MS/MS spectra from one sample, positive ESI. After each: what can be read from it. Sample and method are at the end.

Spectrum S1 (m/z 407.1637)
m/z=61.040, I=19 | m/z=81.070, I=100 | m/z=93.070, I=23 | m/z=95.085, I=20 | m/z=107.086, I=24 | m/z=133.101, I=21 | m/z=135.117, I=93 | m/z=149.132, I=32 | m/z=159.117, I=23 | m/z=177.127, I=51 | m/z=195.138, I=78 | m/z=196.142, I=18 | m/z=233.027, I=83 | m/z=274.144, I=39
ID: Ion C20H27N2O5S+, likely [M+H]+ of C20H26N2O5S; structure open. Likely class: Carboxylic acids and derivatives. This scan alone may not settle the call. (p = 0.86). Eluted at 211 s.
Fragment ions: m/z 81.070 C6H9+ | m/z 93.070 C7H9+ | m/z 95.085 C7H11+ | m/z 107.086 C8H11+ | m/z 133.101 C10H13+ | m/z 135.117 C10H15+ | m/z 149.132 C11H17+ | m/z 159.117 C12H15+ | m/z 177.127 C12H17O+ | m/z 195.138 C12H19O2+ | m/z 233.027 C12H9O3S+ | m/z 274.144 C16H20NO3+

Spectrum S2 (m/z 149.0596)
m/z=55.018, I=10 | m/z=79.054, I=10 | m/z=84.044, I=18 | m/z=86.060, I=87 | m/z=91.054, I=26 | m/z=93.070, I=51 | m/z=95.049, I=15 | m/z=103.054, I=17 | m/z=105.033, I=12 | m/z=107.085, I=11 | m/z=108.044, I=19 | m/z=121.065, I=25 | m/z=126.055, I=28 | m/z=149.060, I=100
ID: Ion formula C9H9O2+; adduct and structure open. (p = 0.99). Eluted at 211 s.
Fragment ions: m/z 55.018 C3H3O+ | m/z 79.054 C6H7+ | m/z 91.054 C7H7+ | m/z 93.070 C7H9+ | m/z 95.049 C6H7O+ | m/z 103.054 C8H7+ | m/z 105.033 C7H5O+ | m/z 121.065 C8H9O+ | m/z 149.060 precursor

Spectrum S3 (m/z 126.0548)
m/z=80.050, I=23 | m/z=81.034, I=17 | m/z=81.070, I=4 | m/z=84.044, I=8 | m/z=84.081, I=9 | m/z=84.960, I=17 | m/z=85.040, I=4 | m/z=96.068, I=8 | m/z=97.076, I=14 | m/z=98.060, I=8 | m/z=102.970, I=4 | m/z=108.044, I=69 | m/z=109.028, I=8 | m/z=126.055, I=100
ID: Ion C6H8NO2+, likely [M+H]+ of C6H7NO2; structure open. (p = 0.87). Eluted at 212 s.
Fragment ions: m/z 80.050 C5H6N+ | m/z 81.034 C5H5O+ | m/z 84.044 C4H6NO+ | m/z 98.060 C5H8NO+ | m/z 108.044 C6H6NO+ | m/z 109.028 C6H5O2+ | m/z 126.055 precursor

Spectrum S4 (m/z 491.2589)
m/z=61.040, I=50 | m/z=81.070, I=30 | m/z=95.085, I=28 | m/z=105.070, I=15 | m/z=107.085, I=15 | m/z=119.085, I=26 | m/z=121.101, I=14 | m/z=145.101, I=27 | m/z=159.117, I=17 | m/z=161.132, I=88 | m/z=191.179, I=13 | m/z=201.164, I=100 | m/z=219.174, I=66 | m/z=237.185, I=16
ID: Best ion formula, uncertain: C22H39N2O10+. This ion alone may not settle the call. (p = 0.56). Eluted at 212 s.
Fragment ions: m/z 81.070 C6H9+ | m/z 95.085 C7H11+ | m/z 105.070 C8H9+ | m/z 107.085 C8H11+ | m/z 119.085 C9H11+ | m/z 121.101 C9H13+ | m/z 145.101 C11H13+ | m/z 159.117 C12H15+ | m/z 161.132 C12H17+ | m/z 191.179 C14H23+ | m/z 201.164 C15H21+ | m/z 219.174 C15H23O+ | m/z 237.185 C15H25O2+

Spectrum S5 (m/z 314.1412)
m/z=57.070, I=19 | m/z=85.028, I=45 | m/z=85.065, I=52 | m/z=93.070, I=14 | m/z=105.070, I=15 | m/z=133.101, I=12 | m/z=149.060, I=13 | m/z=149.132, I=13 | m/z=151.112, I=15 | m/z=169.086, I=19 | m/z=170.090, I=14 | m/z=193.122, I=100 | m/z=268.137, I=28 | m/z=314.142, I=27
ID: Best ion formula, uncertain: C15H24NO4S+. This scan alone may not settle the call. (p = 0.74). Eluted at 212 s.
Fragment ions: m/z 57.070 C4H9+ | m/z 85.028 C4H5O2+ | m/z 85.065 C5H9O+ | m/z 93.070 C7H9+ | m/z 105.070 C8H9+ | m/z 133.101 C10H13+ | m/z 149.060 C9H9O2+ | m/z 149.132 C11H17+ | m/z 151.112 C10H15O+ | m/z 169.086 C9H13O3+ | m/z 193.122 C12H17O2+ | m/z 268.137 C14H22NO2S+ | m/z 314.142 precursor

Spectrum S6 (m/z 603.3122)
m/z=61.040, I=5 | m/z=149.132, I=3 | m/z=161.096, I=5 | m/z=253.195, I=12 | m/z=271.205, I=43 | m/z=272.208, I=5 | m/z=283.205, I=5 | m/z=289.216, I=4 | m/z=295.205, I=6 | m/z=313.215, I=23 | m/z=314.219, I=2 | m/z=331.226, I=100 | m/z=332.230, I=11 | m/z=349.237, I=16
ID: Candidate ion formulas, none certain: C28H47N2O12+ (100% of fragment height). Eluted at 213 s.

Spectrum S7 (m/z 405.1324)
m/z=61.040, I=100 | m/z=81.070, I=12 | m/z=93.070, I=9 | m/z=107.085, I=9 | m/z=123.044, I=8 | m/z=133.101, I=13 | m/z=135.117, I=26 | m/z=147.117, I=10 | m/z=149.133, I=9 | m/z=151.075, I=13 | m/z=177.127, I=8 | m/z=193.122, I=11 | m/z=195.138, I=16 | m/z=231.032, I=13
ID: Candidate ion formulas, none certain: C16H25N2O8S+ (100% of fragment height). Top candidate: [M+H]+ of C16H24N2O8S. If C16H25N2O8S+: fragments: 231.032 C9H11O5S+, 195.138 C12H19O2+, 193.122 C12H17O2+, 177.127 C12H17O+, 151.075 C9H11O2+, 149.133 C11H17+, 147.117 C11H15+, 135.117 C10H15+, 133.101 C10H13+, 123.044 C7H7O2+, 107.085 C8H11+, 93.070 C7H9+, 81.070 C6H9+. Eluted at 213 s.

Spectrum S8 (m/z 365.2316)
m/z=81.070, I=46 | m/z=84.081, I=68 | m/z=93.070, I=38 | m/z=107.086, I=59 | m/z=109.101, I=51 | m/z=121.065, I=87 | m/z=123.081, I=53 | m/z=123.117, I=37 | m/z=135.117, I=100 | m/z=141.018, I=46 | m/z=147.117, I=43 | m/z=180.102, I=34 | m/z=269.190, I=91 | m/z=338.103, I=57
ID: Fragments with one fitting formula: 147.117 C11H15+, 135.117 C10H15+, 123.117 C9H15+, 123.081 C8H11O+, 121.065 C8H9O+, 109.101 C8H13+, 107.086 C8H11+, 93.070 C7H9+, 84.081 C5H10N+, 81.070 C6H9+. Eluted at 213 s.

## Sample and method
Sample origin: Homo sapiens
Mass spectrometer: Q Exactive
Clinical group: no diabetes, overweight
Method: C18 RP-UHPLC, positive mode, Q Exactive
Material: urine
Data set: IIN - Seed Urine Data
